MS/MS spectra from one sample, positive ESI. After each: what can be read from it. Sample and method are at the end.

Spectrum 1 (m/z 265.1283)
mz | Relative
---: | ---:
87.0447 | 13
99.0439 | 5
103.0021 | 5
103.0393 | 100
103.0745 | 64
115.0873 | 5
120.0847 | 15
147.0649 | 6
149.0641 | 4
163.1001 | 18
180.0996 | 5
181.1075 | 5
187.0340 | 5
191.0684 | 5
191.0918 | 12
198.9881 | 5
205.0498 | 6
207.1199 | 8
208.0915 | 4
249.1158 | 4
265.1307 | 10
C11H21O7+; most likely C11H20O7 as [M+H]+. No structure assigned. Eluted at 2.2 min.
Ranked candidates for C11H20O7 [M+H]+: 1,3,6,9,12,15-hexaoxacycloheptadecan-4-one, O=C1COCCOCCOCCOCCOCO1: 0.23 | O=C1COCOCCOCCOCCOCCO1 (in silico): 0.04 | other: 0.73
Peak formulas, by exact mass: 87.0447 = C4H7O2+ | 99.0439 = C5H7O2+ | 103.0021 = C3H3O4+ | 103.0393 = C4H7O3+ | 103.0745 = C5H11O2+ | 147.0649 = C6H11O4+ | 181.1075 = C7H17O5+ loss of C4H4O2 | 191.0918 = C8H15O5+ loss of C3H6O2 | 265.1307 = C11H21O7+ precursor

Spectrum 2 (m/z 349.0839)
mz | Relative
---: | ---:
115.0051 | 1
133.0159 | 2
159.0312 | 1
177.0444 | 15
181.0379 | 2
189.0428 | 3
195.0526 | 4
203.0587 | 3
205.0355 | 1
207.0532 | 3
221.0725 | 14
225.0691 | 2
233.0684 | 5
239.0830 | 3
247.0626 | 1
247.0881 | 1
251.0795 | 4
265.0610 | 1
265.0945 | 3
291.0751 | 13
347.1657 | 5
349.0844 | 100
Reads as metal adduct ion. Eluted at 2.2 min.

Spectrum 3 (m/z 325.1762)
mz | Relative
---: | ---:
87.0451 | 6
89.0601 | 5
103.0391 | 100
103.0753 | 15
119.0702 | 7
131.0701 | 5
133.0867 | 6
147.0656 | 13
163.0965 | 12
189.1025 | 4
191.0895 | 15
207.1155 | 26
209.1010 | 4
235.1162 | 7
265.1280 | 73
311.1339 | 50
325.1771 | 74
Tentative composition C16H25N2O5+. This scan alone may not settle the call. Eluted at 2.2 min.

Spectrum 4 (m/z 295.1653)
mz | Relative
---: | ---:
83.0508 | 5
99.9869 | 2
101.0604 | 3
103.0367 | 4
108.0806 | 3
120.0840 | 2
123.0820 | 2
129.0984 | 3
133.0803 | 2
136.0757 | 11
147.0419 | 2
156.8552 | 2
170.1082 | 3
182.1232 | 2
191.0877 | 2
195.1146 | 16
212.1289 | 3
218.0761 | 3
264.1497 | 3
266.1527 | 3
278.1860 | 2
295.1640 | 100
Tentative composition C15H23N2O4+. This scan alone may not settle the call. Eluted at 2.3 min.

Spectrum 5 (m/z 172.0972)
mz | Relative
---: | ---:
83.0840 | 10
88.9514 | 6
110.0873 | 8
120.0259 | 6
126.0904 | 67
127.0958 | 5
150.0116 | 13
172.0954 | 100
C8H14NO3+; most likely C8H13NO3 as [M+H]+. No structure assigned. This scan alone may not settle the call. Eluted at 2.3 min.
Ranked candidates for C8H13NO3 [M+H]+: Levetiracetam acid, CCC(C(=O)O)N1CCCC1=O: 0.34 | 2-hexenoylglycine, CCCC=CC(=O)C(N)C(=O)O: 0.03 | diethadione, CCC1(CC)COC(=O)NC1=O: 0.03 | other: 0.60
Peak formulas, by exact mass: 126.0904 = C7H12NO+ loss of CH2O2 | 172.0954 = C8H14NO3+ precursor

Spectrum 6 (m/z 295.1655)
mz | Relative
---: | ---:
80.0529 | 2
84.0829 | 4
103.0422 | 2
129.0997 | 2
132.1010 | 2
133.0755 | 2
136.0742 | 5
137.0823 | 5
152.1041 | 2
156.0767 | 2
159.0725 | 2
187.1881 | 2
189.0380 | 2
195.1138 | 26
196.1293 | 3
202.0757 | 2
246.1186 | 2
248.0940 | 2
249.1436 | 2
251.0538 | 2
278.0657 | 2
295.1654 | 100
The ion is C15H23N2O4+. This scan alone may not settle the call. Eluted at 2.3 min.

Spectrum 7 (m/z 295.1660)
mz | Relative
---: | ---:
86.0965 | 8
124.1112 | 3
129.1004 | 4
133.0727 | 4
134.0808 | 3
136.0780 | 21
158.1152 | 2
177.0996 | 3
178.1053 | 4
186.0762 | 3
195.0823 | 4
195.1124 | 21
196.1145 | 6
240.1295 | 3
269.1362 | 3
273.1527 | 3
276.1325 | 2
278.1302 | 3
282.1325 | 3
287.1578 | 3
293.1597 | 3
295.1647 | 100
Tentative composition C15H23N2O4+. Eluted at 2.3 min.

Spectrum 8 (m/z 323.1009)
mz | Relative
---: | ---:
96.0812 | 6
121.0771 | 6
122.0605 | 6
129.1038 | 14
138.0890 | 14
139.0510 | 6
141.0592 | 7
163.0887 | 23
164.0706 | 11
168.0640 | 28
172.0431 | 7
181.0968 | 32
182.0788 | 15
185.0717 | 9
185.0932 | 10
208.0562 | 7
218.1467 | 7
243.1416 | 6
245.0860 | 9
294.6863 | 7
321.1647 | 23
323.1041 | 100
Small ions: 122.0605 C7H8NO+, 96.0812 C6H10N+. Eluted at 2.3 min.

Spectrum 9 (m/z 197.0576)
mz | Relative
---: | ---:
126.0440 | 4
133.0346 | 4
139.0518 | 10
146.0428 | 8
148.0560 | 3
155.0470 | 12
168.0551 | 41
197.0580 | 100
Tentative composition C11H10NaO2+. This ion alone may not settle the call. Eluted at 2.4 min.
Peak formulas, by exact mass: 155.0470 = C9H8NaO+ loss of C2H2O | 168.0551 = C10H9NaO+•

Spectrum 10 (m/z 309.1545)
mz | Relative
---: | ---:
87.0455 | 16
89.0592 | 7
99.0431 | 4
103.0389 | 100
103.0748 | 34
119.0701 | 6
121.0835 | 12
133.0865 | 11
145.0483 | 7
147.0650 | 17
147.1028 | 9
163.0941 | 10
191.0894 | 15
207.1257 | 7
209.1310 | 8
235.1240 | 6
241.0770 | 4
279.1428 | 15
Tentative composition C13H25O8+. Eluted at 2.4 min.
Peak formulas, by exact mass: 89.0592 = C4H9O2+ | 99.0431 = C5H7O2+ | 103.0389 = C4H7O3+ | 103.0748 = C5H11O2+ | 119.0701 = C5H11O3+ | 145.0483 = C6H9O4+ | 147.0650 = C6H11O4+ | 279.1428 = C12H23O7+ loss of CH2O

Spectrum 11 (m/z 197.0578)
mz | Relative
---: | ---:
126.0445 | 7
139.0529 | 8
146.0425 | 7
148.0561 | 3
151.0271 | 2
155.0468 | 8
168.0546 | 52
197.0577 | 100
Tentative composition C11H10NaO2+. This ion alone may not settle the call. Eluted at 2.4 min.
Peak formulas, by exact mass: 139.0529 = C11H7+ loss of H3NaO2 | 155.0468 = C9H8NaO+ loss of C2H2O | 168.0546 = C10H9NaO+•

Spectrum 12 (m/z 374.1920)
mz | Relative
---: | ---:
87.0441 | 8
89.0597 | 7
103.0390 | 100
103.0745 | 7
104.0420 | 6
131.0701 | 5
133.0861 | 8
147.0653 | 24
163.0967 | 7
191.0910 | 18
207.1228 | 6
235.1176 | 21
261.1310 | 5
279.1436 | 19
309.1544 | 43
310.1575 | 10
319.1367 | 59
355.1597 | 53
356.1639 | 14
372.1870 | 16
Small ions: 103.0390 C4H7O3+, 89.0597 C4H9O2+, 87.0441 C4H7O2+. Eluted at 2.4 min.

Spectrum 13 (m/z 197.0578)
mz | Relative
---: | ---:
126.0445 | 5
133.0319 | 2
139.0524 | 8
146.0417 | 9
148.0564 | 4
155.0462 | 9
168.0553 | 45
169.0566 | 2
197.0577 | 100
Tentative composition C11H10NaO2+. This ion alone may not settle the call. Eluted at 2.4 min.
Peak formulas, by exact mass: 155.0462 = C9H8NaO+ loss of C2H2O | 168.0553 = C10H9NaO+• | 197.0577 = C11H10NaO2+ precursor

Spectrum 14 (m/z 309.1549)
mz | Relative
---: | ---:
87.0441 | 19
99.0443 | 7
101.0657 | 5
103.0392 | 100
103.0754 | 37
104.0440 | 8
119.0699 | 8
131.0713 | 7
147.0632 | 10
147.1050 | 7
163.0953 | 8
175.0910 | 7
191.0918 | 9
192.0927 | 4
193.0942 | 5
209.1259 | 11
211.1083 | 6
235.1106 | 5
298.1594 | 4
Tentative composition C13H25O8+. This scan alone may not settle the call. Eluted at 2.4 min.
Ranked candidates for C13H24O8 [M+H]+: O=C(O)CCOCCOCCOCCOCC1OCCO1: 0.06 | CCOC(=O)CCOCCOCCOCCOCC(=O)O: 0.05 | O=C(OCCCCO)OCCCOC(=O)OCCCCO: 0.03 | other: 0.86
Peak formulas, by exact mass: 87.0441 = C4H7O2+ | 99.0443 = C5H7O2+ | 103.0392 = C4H7O3+ | 103.0754 = C5H11O2+ | 119.0699 = C5H11O3+ | 163.0953 = C7H15O4+ | 191.0918 = C8H15O5+

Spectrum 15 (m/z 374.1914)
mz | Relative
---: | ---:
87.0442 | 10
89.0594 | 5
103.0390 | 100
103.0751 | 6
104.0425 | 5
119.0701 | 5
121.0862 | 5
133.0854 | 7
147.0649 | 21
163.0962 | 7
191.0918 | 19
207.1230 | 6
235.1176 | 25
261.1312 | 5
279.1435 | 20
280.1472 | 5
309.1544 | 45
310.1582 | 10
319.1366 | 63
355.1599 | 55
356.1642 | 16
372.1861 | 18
Small ions: 103.0390 C4H7O3+, 89.0594 C4H9O2+, 87.0442 C4H7O2+. Eluted at 2.4 min.

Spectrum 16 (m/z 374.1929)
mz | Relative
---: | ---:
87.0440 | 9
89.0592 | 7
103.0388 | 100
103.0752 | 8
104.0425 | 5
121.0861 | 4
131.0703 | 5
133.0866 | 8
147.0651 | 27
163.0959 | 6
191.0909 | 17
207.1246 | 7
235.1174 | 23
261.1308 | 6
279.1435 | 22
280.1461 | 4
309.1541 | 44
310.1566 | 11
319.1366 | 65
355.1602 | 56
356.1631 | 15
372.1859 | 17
Small ions: 131.0703 C6H11O3+, 103.0388 C4H7O3+, 89.0592 C4H9O2+, 87.0440 C4H7O2+. Eluted at 2.4 min.

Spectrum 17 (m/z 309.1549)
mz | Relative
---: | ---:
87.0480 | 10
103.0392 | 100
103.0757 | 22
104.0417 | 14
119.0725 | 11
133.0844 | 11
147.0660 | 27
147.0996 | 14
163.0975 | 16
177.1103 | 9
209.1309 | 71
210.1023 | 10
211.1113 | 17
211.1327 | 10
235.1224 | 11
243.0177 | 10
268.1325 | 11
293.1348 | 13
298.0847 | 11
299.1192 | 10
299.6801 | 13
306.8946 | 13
Tentative composition C13H25O8+. This scan alone may not settle the call. Eluted at 2.4 min.

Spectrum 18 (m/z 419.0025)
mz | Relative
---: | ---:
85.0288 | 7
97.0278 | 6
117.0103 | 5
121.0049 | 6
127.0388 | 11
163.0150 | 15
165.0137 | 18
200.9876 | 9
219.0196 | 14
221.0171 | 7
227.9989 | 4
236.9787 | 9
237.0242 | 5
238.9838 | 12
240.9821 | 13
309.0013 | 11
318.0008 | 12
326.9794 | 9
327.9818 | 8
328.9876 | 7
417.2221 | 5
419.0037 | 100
Tentative composition C12H19Cl3NaO8+. This scan alone may not settle the call. Eluted at 2.4 min.
Peak formulas, by exact mass: 85.0288 = C4H5O2+ | 97.0278 = C5H5O2+ | 117.0103 = C5H6ClO+ | 127.0388 = C6H7O3+ | 200.9876 = C9H7Cl2O+ | 219.0196 = C12H8ClO2+ | 221.0171 = C6H11ClNaO5+ | 238.9838 = C6H10Cl2NaO4+ | 240.9821 = C11H7Cl2O2+ | 326.9794 = C8H14Cl3O7+ loss of C4H5NaO

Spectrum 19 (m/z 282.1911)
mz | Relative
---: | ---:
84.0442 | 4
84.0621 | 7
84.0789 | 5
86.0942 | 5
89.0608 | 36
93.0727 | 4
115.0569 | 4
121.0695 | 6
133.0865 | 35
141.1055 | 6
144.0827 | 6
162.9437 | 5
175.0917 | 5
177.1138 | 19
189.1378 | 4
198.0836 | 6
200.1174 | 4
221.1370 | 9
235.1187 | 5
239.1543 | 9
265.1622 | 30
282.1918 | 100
Tentative composition C12H28NO6+. Eluted at 2.4 min.

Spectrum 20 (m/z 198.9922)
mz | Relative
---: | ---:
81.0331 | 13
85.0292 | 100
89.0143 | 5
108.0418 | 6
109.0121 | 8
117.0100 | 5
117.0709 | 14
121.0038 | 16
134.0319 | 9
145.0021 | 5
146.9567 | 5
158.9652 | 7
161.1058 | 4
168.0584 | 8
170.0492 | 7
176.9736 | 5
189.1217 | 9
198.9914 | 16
Tentative composition C6H9Cl2O3+. May be an in-source fragment. Eluted at 2.5 min.
Peak formulas, by exact mass: 81.0331 = C5H5O+ | 85.0292 = C4H5O2+ | 89.0143 = C4H6Cl+ | 117.0100 = C5H6ClO+ loss of CH3ClO2 | 121.0038 = C4H6ClO2+ loss of C2H3ClO | 198.9914 = C6H9Cl2O3+ precursor

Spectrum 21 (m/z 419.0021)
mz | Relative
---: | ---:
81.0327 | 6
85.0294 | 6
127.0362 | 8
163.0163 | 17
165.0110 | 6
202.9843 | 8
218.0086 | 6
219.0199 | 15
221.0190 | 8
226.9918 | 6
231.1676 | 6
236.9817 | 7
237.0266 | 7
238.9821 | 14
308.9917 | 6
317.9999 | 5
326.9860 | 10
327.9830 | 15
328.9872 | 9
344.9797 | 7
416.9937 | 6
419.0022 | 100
Tentative composition C12H19Cl3NaO8+. This scan alone may not settle the call. Eluted at 2.5 min.

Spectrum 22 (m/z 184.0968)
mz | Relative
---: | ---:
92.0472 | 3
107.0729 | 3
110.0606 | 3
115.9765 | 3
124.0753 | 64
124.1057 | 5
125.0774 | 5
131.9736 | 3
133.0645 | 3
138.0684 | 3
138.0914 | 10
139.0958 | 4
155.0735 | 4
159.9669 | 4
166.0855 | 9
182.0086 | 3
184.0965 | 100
C9H14NO3+; most likely C9H13NO3 as [M+H]+. No structure assigned. This scan alone may not settle the call. Eluted at 2.5 min.
Ranked candidates for C9H13NO3 [M+H]+: CC1(C)OC(=O)C2C(=O)NCCC21: 0.06 | O=C(O)CC12CCCN1C(=O)CC2 (in silico): 0.04 | other: 0.90
Peak formulas, by exact mass: 110.0606 = C6H8NO+ loss of C3H6O2 | 124.0753 = C7H10NO+ loss of C2H4O2 | 138.0914 = C8H12NO+ loss of CH2O2 | 166.0855 = C9H12NO2+ loss of H2O | 184.0965 = C9H14NO3+ precursor

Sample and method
Species: Homo sapiens
Mass spectrometer: maXis
Preparation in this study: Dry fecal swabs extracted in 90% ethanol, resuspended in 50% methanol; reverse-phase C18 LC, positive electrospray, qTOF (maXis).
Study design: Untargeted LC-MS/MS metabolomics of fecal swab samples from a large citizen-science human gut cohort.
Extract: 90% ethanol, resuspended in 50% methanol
Material: feces
Clinical group: healthy
Dataset: AmericanGut3K dataset
